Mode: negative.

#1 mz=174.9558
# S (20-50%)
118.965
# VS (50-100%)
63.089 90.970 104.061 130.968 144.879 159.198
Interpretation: Ion formula probably CH5O6P2-. Much of the strong signal is not assigned to this ion. Eluted at 3 s. Collision energy 15.

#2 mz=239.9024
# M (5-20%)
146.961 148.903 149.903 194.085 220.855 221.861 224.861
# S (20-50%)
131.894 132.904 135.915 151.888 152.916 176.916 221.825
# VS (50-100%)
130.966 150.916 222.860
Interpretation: Likely inorganic or metal-containing ion. This scan alone may not settle the call. Eluted at 5 s. Collision energy 15.

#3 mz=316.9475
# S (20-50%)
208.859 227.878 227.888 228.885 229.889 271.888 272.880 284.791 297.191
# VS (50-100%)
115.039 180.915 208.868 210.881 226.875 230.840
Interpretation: Likely inorganic or metal-containing ion. This scan alone may not settle the call. Eluted at 7 s. Collision energy 15.

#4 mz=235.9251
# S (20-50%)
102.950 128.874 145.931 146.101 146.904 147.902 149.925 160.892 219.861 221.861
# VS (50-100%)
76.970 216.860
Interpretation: Likely inorganic or metal-containing ion. This scan alone may not settle the call. Eluted at 8 s. Collision energy 15.

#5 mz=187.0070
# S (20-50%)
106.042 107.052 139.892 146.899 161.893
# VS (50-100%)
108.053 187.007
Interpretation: The ion is C7H7O4S-. This scan alone may not settle the call. Much of the strong signal is not assigned to this ion. Eluted at 16 s. Collision energy 15.

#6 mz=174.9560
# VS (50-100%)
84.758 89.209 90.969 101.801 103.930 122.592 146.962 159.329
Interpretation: Likely inorganic or metal-containing ion. This scan alone may not settle the call. Eluted at 18 s. Collision energy 15.

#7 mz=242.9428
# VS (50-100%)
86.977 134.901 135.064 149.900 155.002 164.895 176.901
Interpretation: Likely inorganic or metal-containing ion. This scan alone may not settle the call. Eluted at 21 s. Collision energy 15.

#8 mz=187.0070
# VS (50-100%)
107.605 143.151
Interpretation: Ion formula probably C7H7O4S-. This scan alone may not settle the call. Much of the strong signal is not assigned to this ion. Eluted at 29 s. Collision energy 15.

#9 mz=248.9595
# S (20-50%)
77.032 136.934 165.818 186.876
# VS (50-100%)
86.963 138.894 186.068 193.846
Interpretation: Likely inorganic or metal-containing ion. This scan alone may not settle the call. Eluted at 31 s. Collision energy 15.

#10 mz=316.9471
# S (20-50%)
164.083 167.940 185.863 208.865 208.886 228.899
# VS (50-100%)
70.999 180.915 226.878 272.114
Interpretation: Likely inorganic or metal-containing ion. This scan alone may not settle the call. Eluted at 33 s. Collision energy 15.

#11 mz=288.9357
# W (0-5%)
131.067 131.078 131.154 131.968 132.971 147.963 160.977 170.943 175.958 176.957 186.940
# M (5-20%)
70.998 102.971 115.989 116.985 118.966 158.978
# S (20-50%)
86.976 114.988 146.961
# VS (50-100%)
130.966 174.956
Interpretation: Likely inorganic or metal-containing ion. Eluted at 35 s. Collision energy 15.

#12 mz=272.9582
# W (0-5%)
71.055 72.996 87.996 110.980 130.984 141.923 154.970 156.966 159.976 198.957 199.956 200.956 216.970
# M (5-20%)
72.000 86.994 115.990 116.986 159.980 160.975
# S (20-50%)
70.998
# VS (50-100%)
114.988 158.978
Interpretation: Likely inorganic or metal-containing ion. This scan alone may not settle the call. Eluted at 36 s. Collision energy 15.

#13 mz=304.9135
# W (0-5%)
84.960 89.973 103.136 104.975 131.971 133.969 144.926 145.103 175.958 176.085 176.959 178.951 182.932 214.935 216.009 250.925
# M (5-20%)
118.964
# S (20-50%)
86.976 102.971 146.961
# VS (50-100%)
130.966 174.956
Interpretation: Likely inorganic or metal-containing ion. Eluted at 37 s. Collision energy 15.

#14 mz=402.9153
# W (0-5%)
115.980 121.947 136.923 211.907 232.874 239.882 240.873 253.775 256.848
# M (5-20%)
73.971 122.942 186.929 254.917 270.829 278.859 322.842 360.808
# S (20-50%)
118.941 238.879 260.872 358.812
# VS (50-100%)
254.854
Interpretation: Likely inorganic or metal-containing ion. This scan alone may not settle the call. Eluted at 38 s. Collision energy 15.

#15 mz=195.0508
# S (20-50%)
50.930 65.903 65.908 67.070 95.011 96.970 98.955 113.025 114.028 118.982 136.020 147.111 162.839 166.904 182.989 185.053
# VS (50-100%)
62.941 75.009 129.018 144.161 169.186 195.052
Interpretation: Ion formula probably C6H11O7-. This scan alone may not settle the call. Much of the strong signal is not assigned to this ion. Eluted at 43 s. Collision energy 15.

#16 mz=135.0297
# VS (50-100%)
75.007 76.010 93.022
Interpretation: The ion is C4H7O5-. This scan alone may not settle the call. Much of the strong signal is not assigned to this ion. Eluted at 44 s. Collision energy 15.

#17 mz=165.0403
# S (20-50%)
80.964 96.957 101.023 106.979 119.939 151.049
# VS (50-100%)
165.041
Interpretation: Ion formula probably C5H9O6-. Much of the strong signal is not assigned to this ion. Eluted at 45 s. Collision energy 15.

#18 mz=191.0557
# W (0-5%)
71.014 [C3H3O2-] 72.994 [C2HO3-] 73.028 [C3H5O2-] 79.958 86.033 96.021 96.959 96.970 99.045 [C5H7O2- loss of C2H4O4] 101.024 [C4H5O3- loss of C3H6O3] 111.043 137.025 [C7H5O3- loss of 3 H2O] 154.996 156.912 160.845 163.903 171.032
# M (5-20%)
85.029 [C4H5O2-] 111.008 [C5H3O3- loss of C2H8O3] 127.040 [C6H7O3- loss of CH2O2 + H2O] 173.049
# VS (50-100%)
191.056 [precursor]
Interpretation: [M-H]- of C7H12O6; best candidate, uncertain: Quinic acid, O=C(O)C1(O)CC(O)C(O)C(O)C1. Eluted at 45 s. Collision energy 15.
Possible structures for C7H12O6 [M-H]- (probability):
Quinic acid, O=C(O)C1(O)CC(O)C(O)C(O)C1: 0.56
2,3,4,5,6-pentahydroxy-3-methylcyclohexan-1-one, CC1(O)C(O)C(=O)C(O)C(O)C1O: 0.06
5-(hydroxymethyl)-6,8-dioxabicyclo[3.2.1]octane-2,3,4-triol, OCC12OCC(O1)C(O)C(O)C2O: 0.05
something else: 0.33

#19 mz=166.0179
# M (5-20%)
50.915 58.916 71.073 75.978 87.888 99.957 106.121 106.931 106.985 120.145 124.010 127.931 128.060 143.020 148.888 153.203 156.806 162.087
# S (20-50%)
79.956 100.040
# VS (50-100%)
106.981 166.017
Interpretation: Ion formula probably C4H8NO4S-. Eluted at 47 s. Collision energy 15.

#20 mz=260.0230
# W (0-5%)
72.009 [C2H2NO2-] 136.075
# M (5-20%)
79.957 96.959 [HO4S- hydrogen sulfate] 107.052 120.052 135.045 [C8H7O2-] 164.044 165.056 [C9H9O3- loss of HNO3S] 181.070 186.002 200.009 216.004
# S (20-50%)
93.035 [C6H5O-] 121.031 [C7H5O2-] 163.040 [C9H7O3- loss of H3NO3S] 199.007 [C8H7O4S- loss of CH3NO2] 215.002 [C8H7O5S- loss of CH3NO] 260.022 [precursor]
# VS (50-100%)
119.050 [C8H7O-] 150.032 180.066 [C9H10NO3- loss of SO3]
Interpretation: Likely tyrosine O-sulfate, NC(Cc1ccc(OS(=O)(=O)O)cc1)C(=O)O (C9H11NO6S, [M-H]-). Likely class: Carboxylic acids and derivatives. Eluted at 53 s. Collision energy 15.
Possible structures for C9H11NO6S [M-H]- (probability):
tyrosine O-sulfate, NC(Cc1ccc(OS(=O)(=O)O)cc1)C(=O)O: 0.74
something else: 0.26

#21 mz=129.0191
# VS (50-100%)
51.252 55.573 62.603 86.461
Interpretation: The ion is C5H5O4-. This ion alone may not settle the call. Much of the strong signal is not assigned to this ion. Eluted at 53 s. Collision energy 15.

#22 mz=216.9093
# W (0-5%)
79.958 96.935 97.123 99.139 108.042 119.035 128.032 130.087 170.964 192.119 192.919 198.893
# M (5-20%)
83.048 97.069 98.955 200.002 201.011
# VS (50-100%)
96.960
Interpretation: Likely inorganic or metal-containing ion. This scan alone may not settle the call. Eluted at 56 s. Collision energy 15.

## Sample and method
Acquired on: Waters SYNAPT G2-S
